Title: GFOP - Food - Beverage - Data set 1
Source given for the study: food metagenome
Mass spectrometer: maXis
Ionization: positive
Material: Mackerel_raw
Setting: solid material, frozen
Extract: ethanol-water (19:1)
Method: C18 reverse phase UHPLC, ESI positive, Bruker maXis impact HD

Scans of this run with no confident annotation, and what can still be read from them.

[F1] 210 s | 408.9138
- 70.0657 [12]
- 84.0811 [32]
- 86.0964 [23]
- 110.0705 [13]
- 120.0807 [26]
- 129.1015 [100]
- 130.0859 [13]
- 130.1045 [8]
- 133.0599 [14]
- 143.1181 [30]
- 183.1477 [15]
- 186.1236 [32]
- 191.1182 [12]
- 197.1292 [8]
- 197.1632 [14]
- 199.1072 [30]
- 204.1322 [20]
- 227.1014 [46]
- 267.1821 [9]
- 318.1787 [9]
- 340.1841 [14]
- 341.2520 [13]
Fragments with one fitting formula: 86.0964 C5H12N+, 84.0811 C5H10N+, 70.0657 C4H8N+.

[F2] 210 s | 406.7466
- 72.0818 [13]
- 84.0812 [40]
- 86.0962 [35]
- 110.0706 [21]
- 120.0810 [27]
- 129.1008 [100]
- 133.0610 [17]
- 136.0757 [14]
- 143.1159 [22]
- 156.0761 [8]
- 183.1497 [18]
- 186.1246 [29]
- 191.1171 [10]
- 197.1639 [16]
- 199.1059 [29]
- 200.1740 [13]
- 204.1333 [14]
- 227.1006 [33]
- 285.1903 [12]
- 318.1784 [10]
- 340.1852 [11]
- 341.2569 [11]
Fragments with one fitting formula: 86.0962 C5H12N+, 84.0812 C5H10N+, 72.0818 C4H10N+.

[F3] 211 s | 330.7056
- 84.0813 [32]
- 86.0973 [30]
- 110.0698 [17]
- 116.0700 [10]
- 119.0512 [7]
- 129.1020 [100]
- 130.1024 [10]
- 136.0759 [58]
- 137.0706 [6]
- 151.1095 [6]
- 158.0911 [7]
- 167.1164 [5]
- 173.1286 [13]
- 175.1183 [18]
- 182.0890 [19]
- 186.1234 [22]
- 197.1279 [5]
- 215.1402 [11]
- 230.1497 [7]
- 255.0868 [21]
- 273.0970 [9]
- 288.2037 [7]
Fragments with one fitting formula: 116.0700 C5H10NO2+, 86.0973 C5H12N+, 84.0813 C5H10N+.

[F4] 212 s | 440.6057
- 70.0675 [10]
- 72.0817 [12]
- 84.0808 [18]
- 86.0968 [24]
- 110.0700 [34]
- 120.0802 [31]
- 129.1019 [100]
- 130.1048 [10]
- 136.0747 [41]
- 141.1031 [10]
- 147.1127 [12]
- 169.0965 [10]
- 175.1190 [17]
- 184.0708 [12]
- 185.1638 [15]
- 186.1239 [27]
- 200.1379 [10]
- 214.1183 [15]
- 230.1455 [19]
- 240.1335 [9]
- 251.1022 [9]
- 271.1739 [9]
Fragments with one fitting formula: 141.1031 C7H13N2O+, 86.0968 C5H12N+, 84.0808 C5H10N+, 72.0817 C4H10N+.

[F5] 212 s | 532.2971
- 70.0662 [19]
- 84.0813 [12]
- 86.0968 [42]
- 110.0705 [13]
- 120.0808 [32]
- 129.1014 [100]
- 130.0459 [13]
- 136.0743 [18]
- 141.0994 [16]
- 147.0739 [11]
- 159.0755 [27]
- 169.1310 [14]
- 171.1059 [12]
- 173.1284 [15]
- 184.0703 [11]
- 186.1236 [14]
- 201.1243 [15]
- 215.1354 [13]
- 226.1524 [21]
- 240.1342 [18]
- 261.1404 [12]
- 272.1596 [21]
Fragments with one fitting formula: 147.0739 C5H11N2O3+, 86.0968 C5H12N+, 84.0813 C5H10N+, 70.0662 C4H8N+.

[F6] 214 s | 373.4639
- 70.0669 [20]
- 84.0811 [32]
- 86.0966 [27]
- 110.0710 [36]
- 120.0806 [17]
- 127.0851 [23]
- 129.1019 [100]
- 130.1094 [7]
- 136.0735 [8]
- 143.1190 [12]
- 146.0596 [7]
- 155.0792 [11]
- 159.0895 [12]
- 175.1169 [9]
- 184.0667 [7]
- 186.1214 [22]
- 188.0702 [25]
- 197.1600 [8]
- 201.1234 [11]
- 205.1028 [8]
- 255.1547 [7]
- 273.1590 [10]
Fragments with one fitting formula: 86.0966 C5H12N+, 84.0811 C5H10N+.

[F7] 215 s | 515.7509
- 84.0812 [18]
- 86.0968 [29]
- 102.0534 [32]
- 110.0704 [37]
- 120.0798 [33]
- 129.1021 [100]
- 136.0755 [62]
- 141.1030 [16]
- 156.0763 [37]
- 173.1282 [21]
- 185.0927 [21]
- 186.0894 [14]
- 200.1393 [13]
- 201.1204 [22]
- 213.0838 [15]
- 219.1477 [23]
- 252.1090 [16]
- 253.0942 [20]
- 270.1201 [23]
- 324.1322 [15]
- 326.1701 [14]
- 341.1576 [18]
Fragments with one fitting formula: 141.1030 C7H13N2O+, 102.0534 C4H8NO2+, 86.0968 C5H12N+, 84.0812 C5H10N+.

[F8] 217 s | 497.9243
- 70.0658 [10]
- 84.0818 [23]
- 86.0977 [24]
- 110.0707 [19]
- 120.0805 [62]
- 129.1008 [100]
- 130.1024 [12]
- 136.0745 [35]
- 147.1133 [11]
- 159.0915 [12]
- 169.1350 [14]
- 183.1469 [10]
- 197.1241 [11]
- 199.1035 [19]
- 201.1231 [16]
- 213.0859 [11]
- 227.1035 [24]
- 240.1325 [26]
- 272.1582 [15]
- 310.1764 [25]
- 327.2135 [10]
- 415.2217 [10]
Fragments with one fitting formula: 86.0977 C5H12N+, 84.0818 C5H10N+, 70.0658 C4H8N+.
